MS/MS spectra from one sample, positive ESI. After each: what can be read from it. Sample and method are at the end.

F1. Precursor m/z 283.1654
89.0598[2]
100.0758[3] C5H10NO+ (C9H13NO3 lost)
133.0860[2]
169.1336[25] C9H17N2O+ (C5H6O3 lost)
240.0069[3]
283.1653[100] C14H23N2O4+ (precursor)
Call: Ion formula C14H23N2O4+; adduct and structure open. This scan alone may not settle the call. Energy setting: 10.

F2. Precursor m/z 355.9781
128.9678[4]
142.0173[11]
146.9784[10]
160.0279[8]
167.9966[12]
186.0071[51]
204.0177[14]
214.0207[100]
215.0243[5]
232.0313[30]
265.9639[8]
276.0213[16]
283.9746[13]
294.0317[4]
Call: Likely metal adduct ion. Energy setting: 25.

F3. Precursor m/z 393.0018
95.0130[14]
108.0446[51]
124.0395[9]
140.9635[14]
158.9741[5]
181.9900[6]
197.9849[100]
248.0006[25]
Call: Fragments with one fitting formula: 124.0395 C6H6NO2+, 108.0446 C6H6NO+, 95.0130 C5H3O2+. No confident formula. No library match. Energy setting: 50.

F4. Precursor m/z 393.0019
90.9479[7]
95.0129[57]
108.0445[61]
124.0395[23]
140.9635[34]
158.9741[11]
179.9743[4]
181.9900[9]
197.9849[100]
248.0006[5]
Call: Fragments with one fitting formula: 124.0395 C6H6NO2+, 108.0445 C6H6NO+, 95.0129 C5H3O2+. No confident formula. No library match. Energy setting: 60.

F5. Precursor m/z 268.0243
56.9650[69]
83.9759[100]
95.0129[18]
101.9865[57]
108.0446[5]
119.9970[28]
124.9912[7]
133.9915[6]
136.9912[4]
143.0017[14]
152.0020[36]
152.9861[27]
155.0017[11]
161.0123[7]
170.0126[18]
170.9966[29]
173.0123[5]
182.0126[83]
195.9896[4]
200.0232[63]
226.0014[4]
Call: Reads as calcium adduct ion (CaC8H10N3O5+). Energy setting: 50.

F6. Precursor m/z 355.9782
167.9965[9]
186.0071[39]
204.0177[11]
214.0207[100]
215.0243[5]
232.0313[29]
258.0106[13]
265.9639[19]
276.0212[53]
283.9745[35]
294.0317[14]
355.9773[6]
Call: Likely metal adduct ion. Energy setting: 20.

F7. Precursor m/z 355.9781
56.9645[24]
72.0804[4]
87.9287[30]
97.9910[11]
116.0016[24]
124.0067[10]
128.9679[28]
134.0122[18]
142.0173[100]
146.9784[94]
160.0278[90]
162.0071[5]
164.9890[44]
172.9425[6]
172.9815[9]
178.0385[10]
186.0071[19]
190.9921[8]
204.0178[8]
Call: Tentative formulas, best first: C9H11ClN3O6S2+ (score 0.08, explains 86%). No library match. Energy setting: 50.

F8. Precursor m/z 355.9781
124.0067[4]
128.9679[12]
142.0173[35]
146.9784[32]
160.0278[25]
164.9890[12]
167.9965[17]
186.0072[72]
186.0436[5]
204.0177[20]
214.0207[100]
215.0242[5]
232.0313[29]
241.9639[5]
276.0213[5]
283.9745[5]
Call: Likely metal adduct ion. Energy setting: 30.

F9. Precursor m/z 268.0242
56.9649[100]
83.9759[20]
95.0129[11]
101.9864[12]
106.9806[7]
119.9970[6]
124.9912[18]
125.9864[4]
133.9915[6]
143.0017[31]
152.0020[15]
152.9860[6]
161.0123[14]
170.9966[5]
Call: Reads as calcium adduct ion (CaC8H10N3O5+). Energy setting: 80.

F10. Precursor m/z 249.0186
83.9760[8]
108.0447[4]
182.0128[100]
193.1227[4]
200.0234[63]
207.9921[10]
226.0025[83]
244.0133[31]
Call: Reads as calcium adduct ion (CaC9H9N2O4+). Energy setting: 25.

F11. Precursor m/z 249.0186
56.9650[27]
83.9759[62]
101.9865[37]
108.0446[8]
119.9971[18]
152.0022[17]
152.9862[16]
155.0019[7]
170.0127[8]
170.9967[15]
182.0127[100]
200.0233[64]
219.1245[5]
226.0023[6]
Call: Reads as calcium adduct ion (CaC9H9N2O4+). Energy setting: 40.

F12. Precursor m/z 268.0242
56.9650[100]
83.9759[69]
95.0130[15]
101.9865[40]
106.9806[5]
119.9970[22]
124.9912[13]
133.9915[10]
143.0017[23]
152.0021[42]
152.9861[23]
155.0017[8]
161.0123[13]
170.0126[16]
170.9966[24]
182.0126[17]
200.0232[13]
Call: Reads as calcium adduct ion (CaC8H10N3O5+). Energy setting: 60.

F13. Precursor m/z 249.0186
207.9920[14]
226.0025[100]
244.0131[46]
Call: Likely metal adduct ion. Energy setting: 10.

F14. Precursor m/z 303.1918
60.0810[4] C3H10N+
100.0760[48] C5H10NO+
127.0392[7] C6H7O3+ (C8H20N2O2 lost)
142.0865[5] C7H12NO2+ (C7H15NO3 lost)
144.1022[3] C7H14NO2+ (C7H13NO3 lost)
160.0971[8] C7H14NO3+ (C7H13NO2 lost)
202.1077[5] C9H16NO4+ (C5H11NO lost)
244.1183[12] C11H18NO5+ (C3H9N lost)
285.9468[2]
303.1919[100] C14H27N2O5+ (precursor)
Call: C14H27N2O5+; most likely C14H26N2O5 as [M+H]+. No structure assigned. Energy setting: 20.
Possible structures for C14H26N2O5 [M+H]+ (probability): CC(=O)NCCCCC(=O)OC(CC(=O)[O-])C[N+](C)(C)C (in silico) 0.19 | not listed 0.81

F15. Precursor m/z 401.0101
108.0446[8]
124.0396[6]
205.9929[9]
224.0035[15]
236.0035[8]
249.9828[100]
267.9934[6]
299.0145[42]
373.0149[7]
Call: Tentative formulas, best first: C13H9N2O13+ (score 0.78, explains 92%). If right, neutral C13H8N2O13, [M+H]+. Assuming C13H9N2O13+: main product ions: 373.0149 C12H9N2O12+, 299.0145 C10H7N2O9+, 249.9828 C6H4NO10+, 205.9929 C5H4NO8+. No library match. Energy setting: 25.

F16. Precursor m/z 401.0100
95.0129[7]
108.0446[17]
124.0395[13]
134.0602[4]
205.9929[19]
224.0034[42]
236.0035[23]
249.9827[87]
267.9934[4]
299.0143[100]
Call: Fragments with one fitting formula: 124.0395 C6H6NO2+, 108.0446 C6H6NO+, 95.0129 C5H3O2+. Tentative formulas, best first: C13H9N2O13+ (score 0.47, explains 89%). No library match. Energy setting: 30.

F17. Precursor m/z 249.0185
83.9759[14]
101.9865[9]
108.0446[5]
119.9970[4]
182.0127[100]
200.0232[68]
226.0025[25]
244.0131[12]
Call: Reads as calcium adduct ion (CaC9H9N2O4+). Energy setting: 30.

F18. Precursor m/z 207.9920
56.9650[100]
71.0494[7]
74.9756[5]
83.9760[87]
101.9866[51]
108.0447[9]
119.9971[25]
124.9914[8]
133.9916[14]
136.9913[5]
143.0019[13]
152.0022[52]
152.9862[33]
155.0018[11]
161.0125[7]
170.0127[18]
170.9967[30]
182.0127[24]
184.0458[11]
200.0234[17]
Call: Reads as calcium adduct ion (CaC7H6NO4+). Energy setting: 40.

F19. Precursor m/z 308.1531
85.0287[16] C4H5O2+
93.0702[49] C7H9+
107.0858[16] C8H11+
111.0807[9] C7H11O+ (C6H15NO4S lost)
121.1014[10] C9H13+ (C4H13NO5S lost)
122.0273[37] C3H8NO2S+ (C10H18O3 lost)
123.1171[12] C9H15+ (C4H11NO5S lost)
125.0423[55] C7H9S+ (C6H17NO5 lost)
133.1014[20] C10H13+ (C3H13NO5S lost)
151.1120[28] C10H15O+ (C3H11NO4S lost)
162.0916[19] C10H12NO+ (C3H14O4S lost)
165.0735[9] C10H13S+ (C3H13NO5 lost)
169.1226[100] C10H17O2+ (C3H9NO3S lost)
182.0128[8] C4H8NO5S+ (C9H18 lost)
183.0841[8] C10H15OS+ (C3H11NO4 lost)
200.9834[47]
203.0375[17]
208.0058[24]
214.0901[12] C10H16NO2S+ (C3H10O3 lost)
224.0006[26]
226.0027[23]
244.0133[9]
244.1546[12] C12H22NO4+ (CH4OS lost)
250.9991[60]
254.1213[20] C13H20NO2S+ (3 H2O lost)
255.1053[28] C13H19O3S+ (2 H2O + NH3 lost)
272.1319[41] C13H22NO3S+ (2 H2O lost)
290.1423[17] C13H24NO4S+ (H2O lost)
Call: C13H26NO5S+; most likely C13H25NO5S as [M+H]+. No structure assigned. Energy setting: 25.

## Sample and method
Source given for the study: Homo sapiens
Dataset: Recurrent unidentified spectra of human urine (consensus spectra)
